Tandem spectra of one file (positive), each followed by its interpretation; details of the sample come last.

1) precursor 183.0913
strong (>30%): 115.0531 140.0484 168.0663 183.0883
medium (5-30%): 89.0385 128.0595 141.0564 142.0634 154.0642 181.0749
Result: By mass alone: 89.0385 C7H5+. No formula scored well. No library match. tR 9.1 min.

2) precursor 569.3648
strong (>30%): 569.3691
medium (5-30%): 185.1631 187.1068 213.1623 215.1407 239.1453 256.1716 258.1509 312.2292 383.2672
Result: Ion C27H49N6O7+, likely [M+H]+ of C27H48N6O7; structure open. Likely class: Polypeptides. This scan alone may not settle the call. Confidence 0.92. tR 8.7 min.
Peak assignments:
215.1407 C10H19N2O3+
239.1453 C6H19N6O4+
256.1716 C17H22NO+
258.1509 C16H20NO2+
312.2292 C16H30N3O3+
569.3691 C27H49N6O7+ precursor

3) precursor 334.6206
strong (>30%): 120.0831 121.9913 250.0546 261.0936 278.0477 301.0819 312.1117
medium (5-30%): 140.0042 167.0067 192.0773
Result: No formula scored well. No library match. tR 8.8 min.

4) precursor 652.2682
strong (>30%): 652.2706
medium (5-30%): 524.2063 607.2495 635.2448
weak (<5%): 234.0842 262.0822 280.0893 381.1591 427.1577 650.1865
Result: [M+Na]+ of C29H39N7O9; a weak lead is NC(=O)CCC(NC(=O)C1CCCN1C(=O)C(Cc1ccccc1)NC(=O)C(CCC(N)=O)NC(=O)C1CCC(=O)N1)C(=O)O or something close to it. Another ion of the same compound would help confirm this. Confidence 0.64. tR 8.8 min.
Peak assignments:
607.2495 C28H36N6NaO8+ (CH3NO lost)
635.2448 C29H36N6NaO9+ (NH3 lost)
652.2706 C29H39N7NaO9+ precursor

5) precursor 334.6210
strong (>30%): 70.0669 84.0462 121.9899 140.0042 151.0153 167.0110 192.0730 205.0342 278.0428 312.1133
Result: No formula scored well. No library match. tR 8.8 min.

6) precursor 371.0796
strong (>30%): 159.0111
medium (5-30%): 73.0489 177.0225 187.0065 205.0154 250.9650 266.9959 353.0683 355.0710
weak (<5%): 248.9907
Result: Reads as iron adduct ion (FeC18H21NO4+). Confidence 0.54. tR 9.0 min.

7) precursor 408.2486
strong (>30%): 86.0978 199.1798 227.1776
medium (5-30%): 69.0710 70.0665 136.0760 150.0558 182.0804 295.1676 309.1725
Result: The ion is C21H34N3O5+. tR 8.8 min.

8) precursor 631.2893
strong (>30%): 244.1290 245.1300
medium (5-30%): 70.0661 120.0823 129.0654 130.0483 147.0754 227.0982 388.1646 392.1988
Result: By mass alone: 147.0754 C5H11N2O3+, 129.0654 C5H9N2O2+, 70.0661 C4H8N+. No formula scored well. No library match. tR 8.7 min.

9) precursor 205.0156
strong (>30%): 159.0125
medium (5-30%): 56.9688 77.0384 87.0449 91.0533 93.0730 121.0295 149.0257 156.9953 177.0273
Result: Best ion formula, uncertain: C7H9O5S+. This scan alone may not settle the call. tR 9.1 min.

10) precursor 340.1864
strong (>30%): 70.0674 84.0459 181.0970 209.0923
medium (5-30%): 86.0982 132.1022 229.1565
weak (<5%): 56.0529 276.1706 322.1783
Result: The ion is C16H26N3O5+. tR 9.1 min.

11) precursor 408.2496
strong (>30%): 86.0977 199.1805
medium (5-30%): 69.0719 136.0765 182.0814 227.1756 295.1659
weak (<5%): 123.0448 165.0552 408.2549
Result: [M+H]+ of C21H33N3O5; a weak lead is Ile-Ile-Tyr, CCC(C)C(N)C(=O)NC(C(=O)NC(Cc1ccc(O)cc1)C(=O)O)C(C)CC or something close to it. Likely class: Polypeptides. Confidence 0.53. tR 8.7 min.
Possible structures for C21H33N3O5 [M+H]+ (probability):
Ile-Ile-Tyr, CCC(C)C(N)C(=O)NC(C(=O)NC(Cc1ccc(O)cc1)C(=O)O)C(C)CC (0.14)
Ile-Leu-Tyr, CCC(C)C(N)C(=O)NC(CC(C)C)C(=O)NC(Cc1ccc(O)cc1)C(=O)O (0.08)
Leu-Leu-Tyr, CC(C)CC(N)C(=O)NC(CC(C)C)C(=O)NC(Cc1ccc(O)cc1)C(=O)O (0.06)
Leu-Ile-Tyr, CCC(C)C(NC(=O)C(N)CC(C)C)C(=O)NC(Cc1ccc(O)cc1)C(=O)O (0.06)
none of these (0.66)
Peak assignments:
86.0977 C5H12N+
136.0765 C8H10NO+
165.0552 C9H9O3+
182.0814 C9H12NO3+
199.1805 C11H23N2O+
227.1756 C12H23N2O2+
295.1659 C15H23N2O4+

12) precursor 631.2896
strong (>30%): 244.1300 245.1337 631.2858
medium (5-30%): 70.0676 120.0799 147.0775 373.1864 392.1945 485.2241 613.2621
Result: [M+H]+ of C29H39N7O9; a weak lead is NC(=O)CCC(NC(=O)C1CCCN1C(=O)C(Cc1ccccc1)NC(=O)C(CCC(N)=O)NC(=O)C1CCC(=O)N1)C(=O)O or something close to it. Likely class: Polypeptides. What was isolated is the M+1 isotope of that ion. Confidence 0.62. tR 8.9 min.

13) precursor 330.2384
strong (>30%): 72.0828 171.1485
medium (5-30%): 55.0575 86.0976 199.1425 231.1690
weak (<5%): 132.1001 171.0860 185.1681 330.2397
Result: Best ion formula, uncertain: C16H32N3O4+. This spectrum alone may not be enough to confirm it. Some main peaks are unassigned, so the spectrum may be mixed. tR 9.2 min.

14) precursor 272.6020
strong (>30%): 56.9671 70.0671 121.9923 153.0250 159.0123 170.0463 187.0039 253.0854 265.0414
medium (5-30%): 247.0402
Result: No formula scored well. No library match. tR 9.1 min.

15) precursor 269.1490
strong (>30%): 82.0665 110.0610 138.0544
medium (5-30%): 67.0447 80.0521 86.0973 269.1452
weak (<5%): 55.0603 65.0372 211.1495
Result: By mass alone: 110.0610 C6H8NO+, 86.0973 C5H12N+. No formula scored well. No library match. tR 8.9 min.

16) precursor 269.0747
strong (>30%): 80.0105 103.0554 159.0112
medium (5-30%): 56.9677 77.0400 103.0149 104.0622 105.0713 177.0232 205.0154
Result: By mass alone: 103.0554 C8H7+. No formula scored well. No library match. tR 9.1 min.

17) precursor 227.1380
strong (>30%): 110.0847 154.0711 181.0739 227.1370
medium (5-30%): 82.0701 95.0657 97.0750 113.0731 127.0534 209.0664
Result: No formula scored well. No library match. tR 9.1 min.

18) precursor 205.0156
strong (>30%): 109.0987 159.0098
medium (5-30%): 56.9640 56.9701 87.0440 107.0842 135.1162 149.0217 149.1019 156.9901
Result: Best ion formula, uncertain: C7H9O5S+. This scan alone may not settle the call. tR 9.0 min.

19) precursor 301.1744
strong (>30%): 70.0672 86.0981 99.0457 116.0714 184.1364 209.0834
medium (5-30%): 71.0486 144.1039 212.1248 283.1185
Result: By mass alone: 116.0714 C5H10NO2+. No formula scored well. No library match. tR 8.8 min.

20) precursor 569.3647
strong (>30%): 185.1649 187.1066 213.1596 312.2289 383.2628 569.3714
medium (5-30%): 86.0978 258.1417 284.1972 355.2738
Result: No formula scored well. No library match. tR 8.7 min.

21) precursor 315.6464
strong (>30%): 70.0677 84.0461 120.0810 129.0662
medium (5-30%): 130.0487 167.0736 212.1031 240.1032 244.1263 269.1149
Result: No formula scored well. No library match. tR 8.8 min.

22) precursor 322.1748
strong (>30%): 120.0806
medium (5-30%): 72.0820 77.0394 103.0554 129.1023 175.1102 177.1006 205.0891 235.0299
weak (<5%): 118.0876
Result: [M+H]+ of C16H23N3O4; a weak lead is Phe-Gly-Val, CC(C)C(NC(=O)CNC(=O)C(N)Cc1ccccc1)C(=O)O or something close to it. Likely class: Polypeptides. Confidence 0.56. tR 9.2 min.
Possible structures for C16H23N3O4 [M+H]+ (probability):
Phe-Gly-Val, CC(C)C(NC(=O)CNC(=O)C(N)Cc1ccccc1)C(=O)O (0.56)
none of these (0.44)
Peak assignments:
72.0820 C4H10N+
77.0394 C6H5+
103.0554 C8H7+
120.0806 C8H10N+
129.1023 C6H13N2O+
205.0891 C15H11N+•

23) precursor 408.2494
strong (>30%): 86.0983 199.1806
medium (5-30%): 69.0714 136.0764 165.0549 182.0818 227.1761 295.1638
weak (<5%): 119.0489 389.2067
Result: The ion is C21H34N3O5+. Likely class: Polypeptides. Confidence 1.00. tR 8.8 min.
Peak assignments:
136.0764 C8H10NO+
165.0549 C9H9O3+
182.0818 C9H12NO3+
199.1806 C11H23N2O+
227.1761 C12H23N2O2+
295.1638 C15H23N2O4+

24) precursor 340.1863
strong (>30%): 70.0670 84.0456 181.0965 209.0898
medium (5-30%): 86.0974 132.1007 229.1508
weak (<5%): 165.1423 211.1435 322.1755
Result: Best ion formula, uncertain: C16H26N3O5+. This spectrum alone may not be enough to confirm it. tR 8.9 min.

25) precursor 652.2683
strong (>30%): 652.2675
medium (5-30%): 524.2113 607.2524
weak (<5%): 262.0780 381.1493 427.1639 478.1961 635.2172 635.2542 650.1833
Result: [M+Na]+ of C29H39N7O9; a weak lead is NC(=O)CCC(NC(=O)C1CCCN1C(=O)C(Cc1ccccc1)NC(=O)C(CCC(N)=O)NC(=O)C1CCC(=O)N1)C(=O)O or something close to it. Likely class: Polypeptides. Another ion of the same compound would help confirm this. Confidence 0.66. tR 8.9 min.
Peak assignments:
607.2524 C28H36N6NaO8+ (CH3NO lost)
652.2675 C29H39N7NaO9+ precursor

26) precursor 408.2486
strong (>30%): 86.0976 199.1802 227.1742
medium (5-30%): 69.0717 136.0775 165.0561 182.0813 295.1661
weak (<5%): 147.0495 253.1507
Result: [M+H]+ of C21H33N3O5; a weak lead is Ile-Ile-Tyr, CCC(C)C(N)C(=O)NC(C(=O)NC(Cc1ccc(O)cc1)C(=O)O)C(C)CC or something close to it. Likely class: Polypeptides. Confidence 0.53. tR 8.8 min.
Possible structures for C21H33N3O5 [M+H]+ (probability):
Ile-Ile-Tyr, CCC(C)C(N)C(=O)NC(C(=O)NC(Cc1ccc(O)cc1)C(=O)O)C(C)CC (0.14)
Ile-Leu-Tyr, CCC(C)C(N)C(=O)NC(CC(C)C)C(=O)NC(Cc1ccc(O)cc1)C(=O)O (0.08)
Leu-Leu-Tyr, CC(C)CC(N)C(=O)NC(CC(C)C)C(=O)NC(Cc1ccc(O)cc1)C(=O)O (0.06)
Leu-Ile-Tyr, CCC(C)C(NC(=O)C(N)CC(C)C)C(=O)NC(Cc1ccc(O)cc1)C(=O)O (0.06)
none of these (0.66)
Peak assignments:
86.0976 C5H12N+
182.0813 C9H12NO3+
199.1802 C11H23N2O+
227.1742 C12H23N2O2+
295.1661 C15H23N2O4+

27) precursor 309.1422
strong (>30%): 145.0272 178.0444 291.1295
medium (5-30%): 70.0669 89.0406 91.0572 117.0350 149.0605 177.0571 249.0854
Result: Best ion formula, uncertain: C15H21N2O5+. This spectrum alone may not be enough to confirm it. tR 8.9 min.

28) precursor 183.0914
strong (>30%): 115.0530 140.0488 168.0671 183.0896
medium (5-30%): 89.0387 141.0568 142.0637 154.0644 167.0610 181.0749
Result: By mass alone: 89.0387 C7H5+. No formula scored well. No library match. tR 9.1 min.

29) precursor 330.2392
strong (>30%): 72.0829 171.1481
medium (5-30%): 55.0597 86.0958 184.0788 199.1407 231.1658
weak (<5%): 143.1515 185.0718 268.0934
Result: Best ion formula, uncertain: C16H32N3O4+. This spectrum alone may not be enough to confirm it. Some main peaks are unassigned, so the spectrum may be mixed. tR 8.9 min.

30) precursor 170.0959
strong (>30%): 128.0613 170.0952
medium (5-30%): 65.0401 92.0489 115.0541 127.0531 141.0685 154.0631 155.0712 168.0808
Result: Precursor loses C6H6 to 92.0489. By mass alone: 155.0712 C8H11O3+, 115.0541 C9H7+. No formula scored well. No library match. tR 9.2 min.

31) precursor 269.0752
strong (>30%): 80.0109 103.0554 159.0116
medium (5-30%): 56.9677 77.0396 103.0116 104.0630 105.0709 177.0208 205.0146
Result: By mass alone: 105.0709 C8H9+, 103.0554 C8H7+, 77.0396 C6H5+. No formula scored well. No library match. tR 9.1 min.

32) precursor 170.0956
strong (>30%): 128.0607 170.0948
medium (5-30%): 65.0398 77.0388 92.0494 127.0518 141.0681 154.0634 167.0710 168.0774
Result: Precursor loses C6H6 to 92.0494. By mass alone: 92.0494 C6H6N+, 77.0388 C6H5+, 65.0398 C5H5+. No formula scored well. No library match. tR 9.2 min.

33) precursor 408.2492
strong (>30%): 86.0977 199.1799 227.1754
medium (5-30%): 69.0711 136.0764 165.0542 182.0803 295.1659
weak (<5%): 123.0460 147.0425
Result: [M+H]+ of C21H33N3O5; a weak lead is Ile-Ile-Tyr, CCC(C)C(N)C(=O)NC(C(=O)NC(Cc1ccc(O)cc1)C(=O)O)C(C)CC or something close to it. Likely class: Polypeptides. Confidence 0.53. tR 8.8 min.
Possible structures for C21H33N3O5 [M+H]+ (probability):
Ile-Ile-Tyr, CCC(C)C(N)C(=O)NC(C(=O)NC(Cc1ccc(O)cc1)C(=O)O)C(C)CC (0.14)
Ile-Leu-Tyr, CCC(C)C(N)C(=O)NC(CC(C)C)C(=O)NC(Cc1ccc(O)cc1)C(=O)O (0.08)
Leu-Leu-Tyr, CC(C)CC(N)C(=O)NC(CC(C)C)C(=O)NC(Cc1ccc(O)cc1)C(=O)O (0.06)
Leu-Ile-Tyr, CCC(C)C(NC(=O)C(N)CC(C)C)C(=O)NC(Cc1ccc(O)cc1)C(=O)O (0.06)
none of these (0.66)
Peak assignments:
69.0711 C5H9+
86.0977 C5H12N+
136.0764 C8H10NO+
165.0542 C9H9O3+
182.0803 C9H12NO3+
199.1799 C11H23N2O+
227.1754 C12H23N2O2+
295.1659 C15H23N2O4+

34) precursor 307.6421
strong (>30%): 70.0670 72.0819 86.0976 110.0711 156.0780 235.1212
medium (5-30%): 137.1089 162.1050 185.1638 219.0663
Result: By mass alone: 86.0976 C5H12N+, 72.0819 C4H10N+. Often a marker: 86.0976 (leucine or isoleucine immonium); isomers are possible. No formula scored well. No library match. tR 8.7 min.

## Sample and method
Source given for the study: vinegar
Mass spectrometer: Agilent 5977B,  TripleTOF5600
Material: commercial vinegar
Title: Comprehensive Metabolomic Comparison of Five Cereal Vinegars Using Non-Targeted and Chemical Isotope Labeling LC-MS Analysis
